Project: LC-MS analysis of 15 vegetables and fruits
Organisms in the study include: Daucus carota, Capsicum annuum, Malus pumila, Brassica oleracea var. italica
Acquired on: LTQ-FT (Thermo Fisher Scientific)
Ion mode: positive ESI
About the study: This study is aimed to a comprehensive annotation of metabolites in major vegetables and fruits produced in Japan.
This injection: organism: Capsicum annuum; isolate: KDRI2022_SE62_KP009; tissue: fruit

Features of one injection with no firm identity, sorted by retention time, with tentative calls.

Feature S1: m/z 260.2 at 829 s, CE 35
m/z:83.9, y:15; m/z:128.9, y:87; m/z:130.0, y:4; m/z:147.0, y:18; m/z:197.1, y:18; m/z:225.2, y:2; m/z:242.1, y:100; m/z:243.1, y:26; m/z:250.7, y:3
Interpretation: Ion formula probably C12H26N3O3+. The call may need more than this one scan.

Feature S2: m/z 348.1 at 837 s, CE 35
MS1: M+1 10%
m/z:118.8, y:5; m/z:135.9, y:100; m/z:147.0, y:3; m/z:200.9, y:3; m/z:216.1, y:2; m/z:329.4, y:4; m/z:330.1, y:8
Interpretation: Ion formula probably C10H15N5O7P+. The call may need more than this one scan.

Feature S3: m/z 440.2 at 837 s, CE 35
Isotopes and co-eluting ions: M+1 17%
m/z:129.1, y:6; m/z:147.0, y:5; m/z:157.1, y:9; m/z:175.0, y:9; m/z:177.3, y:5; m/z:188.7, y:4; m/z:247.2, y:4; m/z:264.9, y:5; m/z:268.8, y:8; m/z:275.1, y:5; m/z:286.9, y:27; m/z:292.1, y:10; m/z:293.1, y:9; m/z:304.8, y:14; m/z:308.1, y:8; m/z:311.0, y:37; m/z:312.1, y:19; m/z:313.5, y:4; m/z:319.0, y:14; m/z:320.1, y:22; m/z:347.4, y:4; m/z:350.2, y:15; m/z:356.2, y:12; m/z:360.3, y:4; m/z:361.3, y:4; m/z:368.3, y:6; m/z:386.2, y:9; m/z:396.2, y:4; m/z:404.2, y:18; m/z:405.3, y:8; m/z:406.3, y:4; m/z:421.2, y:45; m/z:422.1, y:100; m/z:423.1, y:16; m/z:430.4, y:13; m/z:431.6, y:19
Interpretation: Ion formula probably C17H30NO12+. The call may need more than this one scan.

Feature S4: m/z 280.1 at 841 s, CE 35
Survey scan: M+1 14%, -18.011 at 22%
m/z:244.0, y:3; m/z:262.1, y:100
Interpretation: Ion formula probably C11H22NO7+. The call may need more than this one scan.

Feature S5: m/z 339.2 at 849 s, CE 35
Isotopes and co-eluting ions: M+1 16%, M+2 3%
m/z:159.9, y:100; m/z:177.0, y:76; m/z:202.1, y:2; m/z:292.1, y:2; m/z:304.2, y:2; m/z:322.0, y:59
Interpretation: Ion formula probably C16H23N2O6+. The call may need more than this one scan.

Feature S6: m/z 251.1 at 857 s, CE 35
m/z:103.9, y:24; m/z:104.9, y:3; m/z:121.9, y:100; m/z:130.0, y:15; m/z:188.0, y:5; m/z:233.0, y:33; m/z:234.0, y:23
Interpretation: Ion formula probably C8H15N2O5S+. The call may need more than this one scan.

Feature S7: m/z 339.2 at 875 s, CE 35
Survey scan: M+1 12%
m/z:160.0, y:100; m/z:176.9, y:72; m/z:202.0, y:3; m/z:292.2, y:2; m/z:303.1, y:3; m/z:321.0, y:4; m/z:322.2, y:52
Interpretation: Ion formula probably C16H23N2O6+. The call may need more than this one scan.

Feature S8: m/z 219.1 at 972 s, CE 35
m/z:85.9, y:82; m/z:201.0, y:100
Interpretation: Ion formula probably C9H19N2O4+. The call may need more than this one scan.
